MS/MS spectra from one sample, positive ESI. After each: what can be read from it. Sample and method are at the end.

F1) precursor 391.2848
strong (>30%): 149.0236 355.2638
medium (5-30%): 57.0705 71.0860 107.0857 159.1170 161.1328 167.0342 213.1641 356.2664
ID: Likely 12-Ketolithocholic acid, CC(CCC(=O)O)C1CCC2C3CCC4CC(O)CCC4(C)C3CC(=O)C12C or a close isomer (C24H38O4, [M+H]+). Likely class: Steroids and steroid derivatives. (p = 0.74). Observed at 4.3 min.
Peaks: 355.2638 C24H35O2+ (2 H2O lost); 213.1641 C16H21+; 167.0342 C8H7O4+; 161.1328 C12H17+; 159.1170 C12H15+; 149.0236 C8H5O3+; 107.0857 C8H11+; 71.0860 C5H11+; 57.0705 C4H9+
Structure candidates for C24H38O4 [M+H]+, most likely first: 12-Ketolithocholic acid, CC(CCC(=O)O)C1CCC2C3CCC4CC(O)CCC4(C)C3CC(=O)C12C 28%; 3beta-Hydroxy-11-oxo-5beta-cholan-24-oic Acid, CC(CCC(=O)O)C1CCC2C3CCC4CC(O)CCC4(C)C3C(=O)CC12C 12%; 3alpha,7beta-Dihydroxy-5beta-chol-22-en-24-oic Acid, CC(C=CC(=O)O)C1CCC2C3C(O)CC4CC(O)CCC4(C)C3CCC12C 6%; 7beta-Hydroxy-12-oxo-5beta-cholan-24-oic Acid, CC(CCC(=O)O)C1CCC2C3C(O)CC4CCCCC4(C)C3CC(=O)C12C 5%; not listed 49%

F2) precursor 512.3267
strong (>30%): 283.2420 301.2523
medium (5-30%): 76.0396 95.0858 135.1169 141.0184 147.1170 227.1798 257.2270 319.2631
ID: Small ions: 147.1170 C11H15+, 135.1169 C10H15+, 95.0858 C7H11+, 76.0396 C2H6NO2+. Observed at 4.3 min.

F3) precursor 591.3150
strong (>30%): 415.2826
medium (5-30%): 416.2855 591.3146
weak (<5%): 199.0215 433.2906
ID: Tentatively deoxycholic acid 3-glucuronide, CC(CCC(=O)O)C1CCC2C3CCC4CC(OC5OC(C(=O)O)C(O)C(O)C5O)CCC4(C)C3CC(O)C12C or a related isomer (C30H48O10, [M+Na]+). Likely class: Steroids and steroid derivatives. (p = 0.70). Observed at 4.3 min.
Peaks: 591.3146 C30H48NaO10+ precursor; 415.2826 C24H40NaO4+

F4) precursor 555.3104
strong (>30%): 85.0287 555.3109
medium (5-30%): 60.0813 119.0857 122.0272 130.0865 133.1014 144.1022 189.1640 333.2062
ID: Small ions: 144.1022 C7H14NO2+, 133.1014 C10H13+, 130.0865 C6H12NO2+, 119.0857 C9H11+, 85.0287 C4H5O2+, 60.0813 C3H10N+. Commonly read as 85.0287 (the acylcarnitine marker), though other structures fit. Candidate ion formulas, none certain: C28H47N2O7S+ (score 0.26, explains 100%). Observed at 4.3 min.

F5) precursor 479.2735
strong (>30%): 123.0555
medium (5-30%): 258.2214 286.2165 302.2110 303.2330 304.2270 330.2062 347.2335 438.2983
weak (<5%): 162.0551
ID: Ion formula probably C25H39N2O7+. (p = 0.59). Observed at 4.3 min.
Peaks: 347.2335 C20H31N2O3+; 330.2062 C20H28NO3+; 304.2270 C19H30NO2+; 303.2330 C20H31O2+; 302.2110 C19H28NO2+; 286.2165 C19H28NO+; 258.2214 C18H28N+; 162.0551 C9H8NO2+; 123.0555 C6H7N2O+

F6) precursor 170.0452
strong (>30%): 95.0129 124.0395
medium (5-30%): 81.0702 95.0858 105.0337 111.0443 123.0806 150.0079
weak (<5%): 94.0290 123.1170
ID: Likely N-(2-furoyl)glycine, O=C(O)CNC(=O)c1ccco1 or a close isomer (C7H7NO4, [M+H]+). (p = 0.79). Observed at 4.3 min.
Peaks: 124.0395 C6H6NO2+ (CH2O2 lost); 111.0443 C6H7O2+ (CHNO2 lost); 95.0129 C5H3O2+ (C2H5NO2 lost); 94.0290 C5H4NO+ (C2H4O3 lost)
Structure candidates for C7H7NO4 [M+H]+, most likely first: N-(2-furoyl)glycine, O=C(O)CNC(=O)c1ccco1 42%; not listed 58%

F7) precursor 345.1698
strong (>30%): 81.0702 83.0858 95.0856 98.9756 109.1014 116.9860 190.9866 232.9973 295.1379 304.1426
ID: Composition C20H25O5+; not identified further. Observed at 4.3 min.

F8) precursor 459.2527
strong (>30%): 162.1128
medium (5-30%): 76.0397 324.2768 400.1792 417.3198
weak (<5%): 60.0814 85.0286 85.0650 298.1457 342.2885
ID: Small ions: 162.1128 C7H16NO3+, 76.0397 C2H6NO2+. Candidate ion formulas, none certain: C22H39N2O6S+ (score 0.19, explains 90%). Observed at 4.4 min.

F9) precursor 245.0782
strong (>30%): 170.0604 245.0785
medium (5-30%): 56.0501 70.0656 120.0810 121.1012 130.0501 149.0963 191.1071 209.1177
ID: Ion formula probably C12H14NaO4+. This scan alone may not settle the call. Some main peaks are unassigned, so the spectrum may be mixed. Observed at 4.4 min.

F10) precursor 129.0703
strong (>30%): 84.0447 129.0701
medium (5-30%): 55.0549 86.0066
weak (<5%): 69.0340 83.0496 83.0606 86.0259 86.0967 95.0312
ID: Ion formula probably C10H9+. Observed at 4.4 min.

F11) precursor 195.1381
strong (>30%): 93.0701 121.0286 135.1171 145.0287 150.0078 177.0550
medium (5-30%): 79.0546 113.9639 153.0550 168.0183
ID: C12H19O2+; most likely C12H18O2 as [M+H]+. No structure assigned. Some main peaks are unassigned, so the spectrum may be mixed. Observed at 4.4 min.

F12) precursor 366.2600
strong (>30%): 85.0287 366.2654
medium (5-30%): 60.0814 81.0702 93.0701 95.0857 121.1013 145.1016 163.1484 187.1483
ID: Small ions: 163.1484 C12H19+, 145.1016 C11H13+, 121.1013 C9H13+, 95.0857 C7H11+, 93.0701 C7H9+, 85.0287 C4H5O2+, 81.0702 C6H9+, 60.0814 C3H10N+. Commonly read as 85.0287 (the acylcarnitine marker), though other structures fit. Candidate ion formulas, none certain: C16H36N3O6+ (score 0.40, explains 100%). Observed at 4.4 min.

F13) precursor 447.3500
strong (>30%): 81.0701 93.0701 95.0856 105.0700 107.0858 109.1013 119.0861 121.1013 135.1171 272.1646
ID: Ion formula probably C28H47O4+. This scan alone may not settle the call. (p = 0.60). Observed at 4.4 min.
Peaks: 135.1171 C10H15+; 121.1013 C9H13+; 119.0861 C9H11+; 109.1013 C8H13+; 107.0858 C8H11+; 105.0700 C8H9+; 95.0856 C7H11+; 93.0701 C7H9+; 81.0701 C6H9+

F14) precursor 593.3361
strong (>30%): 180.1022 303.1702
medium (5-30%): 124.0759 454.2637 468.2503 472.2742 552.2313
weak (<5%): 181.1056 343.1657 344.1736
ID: [M+H]+ of C33H44N4O6; best candidate, uncertain: Urobilinogen, CCC1=C(C)C(Cc2[nH]c(Cc3[nH]c(CC4NC(=O)C(C)=C4CC)c(C)c3CCC(=O)O)c(CCC(=O)O)c2C)NC1=O. Likely class: Tetrapyrroles and derivatives. (p = 0.69). Observed at 4.4 min.
Peaks: 472.2742 C30H36N2O3+•; 468.2503 C26H34N3O5+; 343.1657 C19H23N2O4+; 303.1702 C17H23N2O3+; 180.1022 C10H14NO2+; 124.0759 C7H10NO+
Structure candidates for C33H44N4O6 [M+H]+, most likely first: Urobilinogen, CCC1=C(C)C(Cc2[nH]c(Cc3[nH]c(CC4NC(=O)C(C)=C4CC)c(C)c3CCC(=O)O)c(CCC(=O)O)c2C)NC1=O 69%; CCC1=C(C)C(Cc2[nH]c(Cc3[nH]c(CC4NC(=O)C(CC)=C4C)c(C)c3CCC(=O)O)c(CCC(=O)O)c2C)NC1=O 6%; not listed 25%

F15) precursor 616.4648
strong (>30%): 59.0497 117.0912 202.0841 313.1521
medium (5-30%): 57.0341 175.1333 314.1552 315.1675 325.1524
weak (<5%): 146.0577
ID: [M+NH4]+ of C30H62O11; best candidate, uncertain: PPG (10), CC(O)COC(C)COC(C)COC(C)COC(C)COC(C)COC(C)COC(C)COC(C)COC(C)CO. Likely class: Organooxygen compounds. (p = 0.64). Observed at 4.4 min.
Peaks: 315.1675 C15H25NO6+•; 175.1333 C9H19O3+; 117.0912 C6H13O2+; 59.0497 C3H7O+; 57.0341 C3H5O+
Structure candidates for C30H62O11 [M+NH4]+, most likely first: PPG (10), CC(O)COC(C)COC(C)COC(C)COC(C)COC(C)COC(C)COC(C)COC(C)COC(C)CO 64%; CC(O)COC(C)COC(C)COC(C)COC(C)COCC(C)OCC(C)OCC(C)OCC(C)OCC(C)O 9%; not listed 27%

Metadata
Source: Homo sapiens
MS platform: Q Exactive
Sample metadata: material: urine; extract: methanol; clinical group: healthy; method: C18 positive ESI, Q Exactive
Title: Amerindians UrbanizationGradient
